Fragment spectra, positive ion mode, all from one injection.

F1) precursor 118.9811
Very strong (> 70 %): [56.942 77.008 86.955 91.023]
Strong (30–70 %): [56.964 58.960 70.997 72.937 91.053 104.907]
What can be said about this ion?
Reads as inorganic or metal-containing ion. This scan alone may not settle the call. Elutes at 17.5 min.

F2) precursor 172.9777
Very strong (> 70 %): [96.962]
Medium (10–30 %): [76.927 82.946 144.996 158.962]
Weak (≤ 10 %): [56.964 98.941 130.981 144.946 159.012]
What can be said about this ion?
Reads as inorganic or metal-containing ion. Elutes at 17.6 min.

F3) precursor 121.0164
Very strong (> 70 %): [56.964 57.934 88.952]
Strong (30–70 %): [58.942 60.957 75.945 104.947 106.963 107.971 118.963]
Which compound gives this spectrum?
Reads as inorganic or metal-containing ion. Elutes at 17.5 min.

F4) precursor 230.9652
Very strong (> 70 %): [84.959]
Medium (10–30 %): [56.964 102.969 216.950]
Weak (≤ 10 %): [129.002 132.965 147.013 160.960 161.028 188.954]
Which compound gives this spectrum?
Reads as inorganic or metal-containing ion. Elutes at 17.5 min.

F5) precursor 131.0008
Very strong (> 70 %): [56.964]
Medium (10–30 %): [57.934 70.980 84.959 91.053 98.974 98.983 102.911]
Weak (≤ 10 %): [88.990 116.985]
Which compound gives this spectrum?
Reads as inorganic or metal-containing ion. Elutes at 17.5 min.

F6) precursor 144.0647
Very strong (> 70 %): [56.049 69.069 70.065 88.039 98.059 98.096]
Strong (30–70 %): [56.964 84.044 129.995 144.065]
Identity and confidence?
Precursor loses CH2O2 to 98.059, C2H4O2 to 84.044, C2H2O3 to 70.065. Formula candidates: C6H10NO3+ 0.85. The first would be C6H9NO3 as [M+H]+. Assuming C6H10NO3+: assigned ions: 98.059 C5H8NO+, 88.039 C3H6NO2+, 84.044 C4H6NO+, 70.065 C4H8N+, 69.069 C5H9+, 56.049 C3H6N+. Elutes at 17.5 min.

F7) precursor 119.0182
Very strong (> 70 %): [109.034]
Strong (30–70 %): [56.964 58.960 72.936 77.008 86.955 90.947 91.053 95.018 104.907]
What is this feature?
Reads as inorganic or metal-containing ion. Elutes at 17.5 min.

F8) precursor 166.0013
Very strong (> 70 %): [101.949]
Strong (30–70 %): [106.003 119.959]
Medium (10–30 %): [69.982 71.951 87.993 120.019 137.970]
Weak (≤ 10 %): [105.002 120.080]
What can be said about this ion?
Precursor loses C2H4 to 137.970, C2H6O to 119.959. Elutes at 17.5 min.

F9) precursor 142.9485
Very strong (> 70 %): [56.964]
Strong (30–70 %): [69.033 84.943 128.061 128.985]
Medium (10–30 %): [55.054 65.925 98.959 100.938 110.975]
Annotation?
Precursor loses C2H2O to 100.938, CO2 to 98.959. Elutes at 17.6 min.

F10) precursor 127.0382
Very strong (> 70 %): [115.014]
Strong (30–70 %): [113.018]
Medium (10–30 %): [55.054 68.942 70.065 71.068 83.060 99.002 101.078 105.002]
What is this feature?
Small ions: 55.054 C4H7+. Elutes at 17.6 min.

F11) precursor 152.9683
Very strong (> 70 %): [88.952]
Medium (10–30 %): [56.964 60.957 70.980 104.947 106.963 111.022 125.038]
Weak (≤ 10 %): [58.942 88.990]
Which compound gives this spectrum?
Precursor loses CH2O2 to 106.963, CH2O2 + H2O to 88.952. Elutes at 17.5 min.

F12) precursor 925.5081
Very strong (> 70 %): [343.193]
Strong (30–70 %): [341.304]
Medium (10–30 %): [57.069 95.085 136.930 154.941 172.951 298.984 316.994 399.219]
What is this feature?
Small ions: 95.085 C7H11+, 57.069 C4H9+. Elutes at 17.6 min.

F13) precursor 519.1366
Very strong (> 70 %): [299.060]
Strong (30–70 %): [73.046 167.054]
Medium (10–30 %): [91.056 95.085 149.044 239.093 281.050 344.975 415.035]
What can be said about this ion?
Small ions: 95.085 C7H11+. Elutes at 17.5 min.

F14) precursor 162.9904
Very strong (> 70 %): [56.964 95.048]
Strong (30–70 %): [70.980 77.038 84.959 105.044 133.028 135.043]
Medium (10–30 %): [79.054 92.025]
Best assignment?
Probably not a sample metabolite as such: calcium adduct ion, CaC3H7O5+. Elutes at 17.6 min.

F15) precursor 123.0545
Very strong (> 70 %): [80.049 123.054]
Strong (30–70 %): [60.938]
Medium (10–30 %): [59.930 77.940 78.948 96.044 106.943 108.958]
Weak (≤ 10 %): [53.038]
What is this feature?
Best structure, with high confidence: Nicotinamide, NC(=O)c1cccnc1 (C6H6N2O, [M+H]+). Elutes at 17.5 min.

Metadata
Instrument: Orbitrap Fusion Lumos
Study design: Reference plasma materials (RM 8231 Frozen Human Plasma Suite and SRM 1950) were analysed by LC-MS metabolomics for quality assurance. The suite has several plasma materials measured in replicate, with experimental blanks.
Run type: blank
Method: C18 HSS T3, positive mode
Study: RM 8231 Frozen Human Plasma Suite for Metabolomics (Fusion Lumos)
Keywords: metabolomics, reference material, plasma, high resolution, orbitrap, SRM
